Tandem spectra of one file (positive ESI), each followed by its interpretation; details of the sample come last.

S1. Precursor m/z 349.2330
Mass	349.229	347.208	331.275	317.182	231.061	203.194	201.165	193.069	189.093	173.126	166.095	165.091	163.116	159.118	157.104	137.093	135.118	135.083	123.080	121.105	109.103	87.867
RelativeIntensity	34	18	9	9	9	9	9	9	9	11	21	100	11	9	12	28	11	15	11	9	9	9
ann	-	-	-	-	-	-	-	-	-	-	-	C10H13O2+	-	-	-	C7H14NaO+	-	-	C8H11O+	-	-	-
-> Best ion formula, uncertain: C19H34NaO4+. Another ion of the same compound would help confirm this. Retention 9.1 min.

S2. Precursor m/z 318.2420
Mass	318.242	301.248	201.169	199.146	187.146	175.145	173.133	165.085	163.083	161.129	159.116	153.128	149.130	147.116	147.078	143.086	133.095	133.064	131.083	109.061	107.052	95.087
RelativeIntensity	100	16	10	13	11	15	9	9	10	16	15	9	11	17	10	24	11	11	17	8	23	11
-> Best ion formula, uncertain: C20H32NO2+. Retention 8.8 min.

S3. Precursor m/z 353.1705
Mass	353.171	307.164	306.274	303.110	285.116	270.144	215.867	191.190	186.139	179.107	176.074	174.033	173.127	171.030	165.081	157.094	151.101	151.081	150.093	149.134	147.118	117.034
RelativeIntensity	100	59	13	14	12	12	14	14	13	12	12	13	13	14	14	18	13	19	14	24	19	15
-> Best ion formula, uncertain: C20H26NaO4+. This scan alone may not settle the call. Retention 8.7 min.

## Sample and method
The study covers: Homo sapiens, Rattus norvegicus
Mass spectrometer: maXis
Preparation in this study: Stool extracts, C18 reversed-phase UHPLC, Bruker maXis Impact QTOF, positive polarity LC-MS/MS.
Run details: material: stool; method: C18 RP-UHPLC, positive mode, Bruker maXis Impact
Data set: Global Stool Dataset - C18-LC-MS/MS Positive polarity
